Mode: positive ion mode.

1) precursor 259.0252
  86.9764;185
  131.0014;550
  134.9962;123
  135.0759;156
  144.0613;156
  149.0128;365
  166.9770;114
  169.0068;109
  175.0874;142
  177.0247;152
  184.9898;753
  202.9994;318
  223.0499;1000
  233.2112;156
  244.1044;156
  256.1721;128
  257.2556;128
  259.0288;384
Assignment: Precursor loses HCl to 223.0499. Formula: undetermined. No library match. Eluted at 7.7 min.

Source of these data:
Organism: Mus musculus
Acquired on: Bruker impact HD (Q-TOF)
Preparation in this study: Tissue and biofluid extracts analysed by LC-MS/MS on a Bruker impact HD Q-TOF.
Material: fetal liver
Treatment: saline (vehicle control)
Time: embryonic day 17.5
Dataset: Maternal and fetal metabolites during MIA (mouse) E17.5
Tags: Microbiome, pregnancy, fetomaternal
